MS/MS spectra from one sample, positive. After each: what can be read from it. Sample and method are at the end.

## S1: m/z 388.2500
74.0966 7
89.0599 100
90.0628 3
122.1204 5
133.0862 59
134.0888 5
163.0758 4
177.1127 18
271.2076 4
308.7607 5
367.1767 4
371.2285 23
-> Low-mass fragments fit 89.0599 C4H9O2+, 74.0966 C4H12N+. Tentative formulas, best first: C20H38NO4S+ 0.08. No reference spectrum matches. Observed at 8.7 min.

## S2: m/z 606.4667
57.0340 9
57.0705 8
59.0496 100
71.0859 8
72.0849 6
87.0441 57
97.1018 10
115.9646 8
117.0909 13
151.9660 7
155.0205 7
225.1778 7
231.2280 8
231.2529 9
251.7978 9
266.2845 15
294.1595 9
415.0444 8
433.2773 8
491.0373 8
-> Low-mass fragments fit 97.1018 C7H13+, 87.0441 C4H7O2+, 71.0859 C5H11+, 59.0496 C3H7O+, 57.0705 C4H9+, 57.0340 C3H5O+. Formula: undetermined. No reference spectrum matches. Observed at 6.0 min.

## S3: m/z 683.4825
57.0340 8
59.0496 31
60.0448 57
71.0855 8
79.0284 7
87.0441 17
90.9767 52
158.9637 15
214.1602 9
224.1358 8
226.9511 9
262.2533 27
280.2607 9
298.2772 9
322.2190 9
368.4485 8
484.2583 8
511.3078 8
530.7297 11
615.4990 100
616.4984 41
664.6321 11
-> Low-mass fragments fit 87.0441 C4H7O2+, 79.0284 C4H3N2+, 71.0855 C5H11+, 60.0448 C2H6NO+, 59.0496 C3H7O+, 57.0340 C3H5O+. Formula: undetermined. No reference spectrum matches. Observed at 7.5 min.

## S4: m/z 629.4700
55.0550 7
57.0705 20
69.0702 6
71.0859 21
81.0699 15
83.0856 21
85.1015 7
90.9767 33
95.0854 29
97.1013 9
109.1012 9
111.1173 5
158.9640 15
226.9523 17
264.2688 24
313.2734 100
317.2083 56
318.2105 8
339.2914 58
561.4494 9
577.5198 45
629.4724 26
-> Low-mass fragments fit 111.1173 C8H15+, 109.1012 C8H13+, 97.1013 C7H13+, 95.0854 C7H11+, 85.1015 C6H13+, 83.0856 C6H11+, 81.0699 C6H9+, 71.0859 C5H11+, 69.0702 C5H9+, 57.0705 C4H9+, 55.0550 C4H7+. Formula: undetermined. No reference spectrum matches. Observed at 6.8 min.

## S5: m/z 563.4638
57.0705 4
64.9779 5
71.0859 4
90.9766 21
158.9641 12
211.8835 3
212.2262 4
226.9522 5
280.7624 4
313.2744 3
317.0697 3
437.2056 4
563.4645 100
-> Low-mass fragments fit 71.0859 C5H11+, 57.0705 C4H9+. Formula: undetermined. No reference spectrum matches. Observed at 7.6 min.

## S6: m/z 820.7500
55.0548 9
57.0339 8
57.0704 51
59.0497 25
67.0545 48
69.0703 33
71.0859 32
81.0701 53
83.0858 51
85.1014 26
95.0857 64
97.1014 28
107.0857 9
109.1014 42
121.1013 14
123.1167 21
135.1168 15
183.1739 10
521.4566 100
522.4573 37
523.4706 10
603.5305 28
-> Low-mass fragments fit 135.1168 C10H15+, 123.1167 C9H15+, 121.1013 C9H13+, 109.1014 C8H13+, 107.0857 C8H11+, 97.1014 C7H13+, 95.0857 C7H11+, 85.1014 C6H13+, 83.0858 C6H11+, 81.0701 C6H9+, 71.0859 C5H11+, 69.0703 C5H9+, 67.0545 C5H7+, 59.0497 C3H7O+, 57.0704 C4H9+, 57.0339 C3H5O+, 55.0548 C4H7+. Formula: undetermined. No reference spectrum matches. Observed at 6.6 min.

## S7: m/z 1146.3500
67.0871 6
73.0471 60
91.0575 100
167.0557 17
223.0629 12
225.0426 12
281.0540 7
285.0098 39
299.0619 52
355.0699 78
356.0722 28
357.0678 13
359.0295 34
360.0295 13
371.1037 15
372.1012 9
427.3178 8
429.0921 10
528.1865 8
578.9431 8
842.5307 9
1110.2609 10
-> Likely siloxane background ion. Observed at 6.7 min.

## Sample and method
Organism or sample type: Homo sapiens
MS platform: Q Exactive
This injection: method: C18 reverse phase, positive ESI, Q Exactive; material: feces; time: day 6; extract: ethanol-water (9:1)
Keywords: SEED, untargeted metabolomics, fecal
